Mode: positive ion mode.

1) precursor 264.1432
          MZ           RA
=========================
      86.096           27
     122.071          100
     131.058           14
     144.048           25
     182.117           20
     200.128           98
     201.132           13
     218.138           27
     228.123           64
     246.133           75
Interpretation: C11H22NO6+; most likely C11H21NO6 as [M+H]+. No structure assigned. Class: Carboxylic acids and derivatives. tR 26 s.
Candidates for C11H21NO6 [M+H]+, with the chance of each: CC(C)CC(NCC(=O)C(O)C(O)CO)C(=O)O, p=0.19; CC(C)CC(NCC1(O)OCC(O)C1O)C(=O)O (in silico), p=0.06; other, p=0.75

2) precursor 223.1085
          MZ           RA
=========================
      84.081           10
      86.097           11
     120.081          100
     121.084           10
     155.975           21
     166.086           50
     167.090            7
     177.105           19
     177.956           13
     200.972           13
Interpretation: Likely Glycyl-phenylalanine, NCC(=O)NC(Cc1ccccc1)C(=O)O or a close isomer (C11H14N2O3, [M+H]+). Class: Carboxylic acids and derivatives. tR 57 s.
Candidates for C11H14N2O3 [M+H]+, with the chance of each: Glycyl-phenylalanine, NCC(=O)NC(Cc1ccccc1)C(=O)O, p=0.85; other, p=0.15

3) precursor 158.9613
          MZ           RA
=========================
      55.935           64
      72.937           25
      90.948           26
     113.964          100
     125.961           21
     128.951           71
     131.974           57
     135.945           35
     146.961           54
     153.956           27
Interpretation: Likely inorganic or metal-containing ion. tR 6 s.

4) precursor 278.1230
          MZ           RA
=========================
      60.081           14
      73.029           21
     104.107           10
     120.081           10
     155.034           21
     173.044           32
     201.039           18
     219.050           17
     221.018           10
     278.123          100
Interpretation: Tentative composition C11H20NO7+. tR 30 s.
Candidates, with the chance of each: C[N+](C)(C)CCOC(=O)CC(O)(CC(=O)O)C(=O)O as [M]+, p=0.30; C[N+](C)(C)CCOC(=O)C(O)(CC(=O)O)CC(=O)O as [M+H]+, p=0.04; C[N+](C)(C)CCOC(=O)CC(C(=O)O)C(O)C(=O)O as [M]+, p=0.04; C[N+](C)(C)CCOC(=O)C(O)C(CC(=O)O)C(=O)O as [M]+, p=0.03; other, p=0.59

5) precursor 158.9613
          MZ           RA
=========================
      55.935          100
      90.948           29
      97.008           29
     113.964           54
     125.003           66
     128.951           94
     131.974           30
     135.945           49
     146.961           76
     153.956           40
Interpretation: Likely inorganic or metal-containing ion. tR 57 s.

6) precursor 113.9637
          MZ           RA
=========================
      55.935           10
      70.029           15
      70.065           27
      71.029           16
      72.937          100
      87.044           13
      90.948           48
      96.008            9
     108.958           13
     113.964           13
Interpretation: Reads as iron adduct ion (FeC2H4NO+). tR 45 s.

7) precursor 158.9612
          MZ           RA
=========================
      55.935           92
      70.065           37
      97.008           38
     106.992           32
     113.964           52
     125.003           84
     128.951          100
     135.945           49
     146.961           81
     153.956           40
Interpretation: Likely inorganic or metal-containing ion. tR 46 s.

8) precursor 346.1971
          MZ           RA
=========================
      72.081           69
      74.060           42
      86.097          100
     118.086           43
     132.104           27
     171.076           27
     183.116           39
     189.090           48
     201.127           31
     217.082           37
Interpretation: C15H28N3O6+; most likely C15H27N3O6 as [M+H]+. No structure assigned. A better scan would help confirm this. tR 60 s.

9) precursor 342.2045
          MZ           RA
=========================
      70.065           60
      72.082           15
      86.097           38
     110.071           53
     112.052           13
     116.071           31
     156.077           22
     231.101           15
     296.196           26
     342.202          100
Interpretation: Fragments: 110.071 C5H8N3+, 86.097 C5H12N+, 70.065 C4H8N+. Tentative composition C16H28N3O5+. tR 63 s.

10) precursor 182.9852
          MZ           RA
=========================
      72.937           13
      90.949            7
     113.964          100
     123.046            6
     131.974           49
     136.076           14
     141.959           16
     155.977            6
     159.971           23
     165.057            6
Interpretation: Likely inorganic or metal-containing ion. tR 59 s.

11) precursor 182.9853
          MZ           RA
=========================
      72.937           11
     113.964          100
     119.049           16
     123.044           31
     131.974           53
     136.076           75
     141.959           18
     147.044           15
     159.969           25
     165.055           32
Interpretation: Reads as iron adduct ion (FeC5H7N2O2+). tR 17 s.

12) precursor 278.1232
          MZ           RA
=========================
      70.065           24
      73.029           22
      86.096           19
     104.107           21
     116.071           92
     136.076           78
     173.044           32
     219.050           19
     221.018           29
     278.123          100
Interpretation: Peaks explained: 173.044 C7H9O5+, 136.076 C8H10NO+, 116.071 C5H10NO2+, 104.107 C5H14NO+, 73.029 C3H5O2+, 70.065 C4H8N+. Tentative composition C11H20NO7+. tR 41 s.

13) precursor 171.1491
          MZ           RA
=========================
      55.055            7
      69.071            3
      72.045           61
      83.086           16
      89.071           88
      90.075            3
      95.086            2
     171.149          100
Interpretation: C9H19N2O+; most likely C9H18N2O as [M+H]+. No structure assigned. tR 3 s.
Candidates for C9H18N2O [M+H]+, with the chance of each: 3-Cyclohexyl-1,1-dimethylurea, CN(C)C(=O)NC1CCCCC1, p=0.14; other, p=0.86

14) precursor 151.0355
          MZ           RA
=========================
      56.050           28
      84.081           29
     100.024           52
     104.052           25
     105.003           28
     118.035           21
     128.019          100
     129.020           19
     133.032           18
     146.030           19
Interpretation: Reads as magnesium adduct ion (MgC5H7N2O2+). A better scan would help confirm this. tR 37 s.

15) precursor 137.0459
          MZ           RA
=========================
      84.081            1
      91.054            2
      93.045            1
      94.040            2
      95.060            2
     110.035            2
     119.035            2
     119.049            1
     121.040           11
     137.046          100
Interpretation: C5H5N4O+; most likely C5H4N4O as [M+H]+. No structure assigned. tR 25 s.

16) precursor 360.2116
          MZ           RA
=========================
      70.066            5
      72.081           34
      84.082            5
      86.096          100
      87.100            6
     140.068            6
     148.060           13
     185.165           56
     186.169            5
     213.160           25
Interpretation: Tentatively Leu-Val-Glu, CC(C)CC(N)C(=O)NC(C(=O)NC(CCC(=O)O)C(=O)O)C(C)C or a related isomer (C16H29N3O6, [M+H]+). Class: Polypeptides. tR 48 s.
Candidates for C16H29N3O6 [M+H]+, with the chance of each: Leu-Val-Glu, CC(C)CC(N)C(=O)NC(C(=O)NC(CCC(=O)O)C(=O)O)C(C)C, p=0.08; Val-Leu-Glu, CC(C)CC(NC(=O)C(N)C(C)C)C(=O)NC(CCC(=O)O)C(=O)O, p=0.06; other, p=0.86

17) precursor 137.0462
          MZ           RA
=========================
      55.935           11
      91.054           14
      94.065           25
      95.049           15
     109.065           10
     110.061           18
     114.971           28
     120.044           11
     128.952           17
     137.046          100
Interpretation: C5H5N4O+; most likely C5H4N4O as [M+H]+. No structure assigned. tR 56 s.

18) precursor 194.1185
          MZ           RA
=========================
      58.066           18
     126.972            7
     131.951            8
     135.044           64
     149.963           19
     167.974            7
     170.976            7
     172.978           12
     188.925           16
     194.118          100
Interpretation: Composition C11H16NO2+; not identified further. A better scan would help confirm this. tR 5 s.

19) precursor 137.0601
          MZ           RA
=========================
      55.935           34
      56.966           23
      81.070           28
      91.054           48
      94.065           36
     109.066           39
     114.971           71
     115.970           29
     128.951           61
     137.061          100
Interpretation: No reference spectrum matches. No formula scored well. Precursor loses CO to 109.066, CH2O2 to 91.054. Small ions: 91.054 C7H7+, 81.070 C6H9+. Often a marker: 91.054 (benzyl or tropylium); isomers are possible. tR 62 s.

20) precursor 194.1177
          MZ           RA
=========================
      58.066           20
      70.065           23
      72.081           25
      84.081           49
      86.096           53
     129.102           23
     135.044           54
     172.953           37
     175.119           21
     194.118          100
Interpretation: Fragment formulas: 135.044 C8H7O2+, 86.096 C5H12N+, 84.081 C5H10N+, 72.081 C4H10N+. C11H16NO2+; most likely C11H15NO2 as [M+H]+. No structure assigned. tR 34 s.

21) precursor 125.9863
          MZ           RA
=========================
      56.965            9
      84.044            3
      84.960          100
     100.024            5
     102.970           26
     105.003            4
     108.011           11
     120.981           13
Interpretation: Reads as calcium adduct ion (CaC3H4NO2+). tR 17 s.

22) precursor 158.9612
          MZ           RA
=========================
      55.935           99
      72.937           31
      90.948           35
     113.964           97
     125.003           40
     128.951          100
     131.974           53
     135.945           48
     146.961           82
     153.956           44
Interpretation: Likely inorganic or metal-containing ion. tR 16 s.

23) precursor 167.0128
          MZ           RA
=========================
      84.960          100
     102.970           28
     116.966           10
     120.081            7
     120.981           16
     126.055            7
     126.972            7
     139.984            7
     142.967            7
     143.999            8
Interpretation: Likely inorganic or metal-containing ion. tR 8 s.

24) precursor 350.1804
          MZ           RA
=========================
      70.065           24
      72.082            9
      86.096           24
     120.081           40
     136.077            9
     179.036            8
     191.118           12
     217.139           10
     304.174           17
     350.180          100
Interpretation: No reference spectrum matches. No formula scored well. Precursor loses CH2O2 to 304.174. Small ions: 120.081 C8H10N+, 86.096 C5H12N+, 70.065 C4H8N+. Often a marker: 120.081 (phenylalanine immonium), 86.096 (leucine or isoleucine immonium), 70.065 (proline immonium); isomers are possible. tR 55 s.

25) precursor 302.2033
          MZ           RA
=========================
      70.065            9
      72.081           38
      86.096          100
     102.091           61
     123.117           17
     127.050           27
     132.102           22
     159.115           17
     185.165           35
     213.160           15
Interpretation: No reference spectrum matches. No formula scored well. Small ions: 86.096 C5H12N+, 72.081 C4H10N+, 70.065 C4H8N+. Often a marker: 86.096 (leucine or isoleucine immonium); isomers are possible. tR 50 s.

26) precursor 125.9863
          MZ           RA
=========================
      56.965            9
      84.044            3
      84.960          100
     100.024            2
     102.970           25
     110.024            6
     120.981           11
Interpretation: Reads as calcium adduct ion (CaC3H4NO2+). tR 28 s.

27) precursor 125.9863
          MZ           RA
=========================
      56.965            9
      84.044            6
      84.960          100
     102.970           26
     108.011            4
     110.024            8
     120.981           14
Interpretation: Reads as calcium adduct ion (CaC3H4NO2+). tR 38 s.

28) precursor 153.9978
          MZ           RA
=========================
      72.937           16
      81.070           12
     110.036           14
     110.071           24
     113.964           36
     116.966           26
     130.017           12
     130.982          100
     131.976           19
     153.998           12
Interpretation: Likely inorganic or metal-containing ion. tR 40 s.

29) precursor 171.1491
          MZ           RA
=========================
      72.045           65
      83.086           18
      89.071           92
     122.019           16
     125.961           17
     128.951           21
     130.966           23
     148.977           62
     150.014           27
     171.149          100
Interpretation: Assigned ions: 89.071 C3H9N2O+, 72.045 C3H6NO+. Tentatively 3-Cyclohexyl-1,1-dimethylurea, CN(C)C(=O)NC1CCCCC1 or a related isomer (C9H18N2O, [M+H]+). tR 53 s.

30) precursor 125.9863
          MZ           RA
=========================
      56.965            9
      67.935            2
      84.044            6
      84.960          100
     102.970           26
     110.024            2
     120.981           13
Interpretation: Reads as calcium adduct ion (CaC3H4NO2+). tR 59 s.

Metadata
Species: Mus musculus
Acquired on: Q-Exactive
Preparation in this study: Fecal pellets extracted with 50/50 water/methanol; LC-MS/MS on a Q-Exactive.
Sample metadata: dose: 4 weeks; genotype: LDLR knockout; time: collection 6; extract: 50/50 water/methanol; latitude and longitude as deposited: 32.84 N, 117.26 W; cage: 10; material: feces; medium: high-fat diet; treatment: intermittent hypoxia (IHH); setting: In chamber
Study: Mouse Fecal Metabolites
Tags: Mouse, Fecal, Feces
Accession: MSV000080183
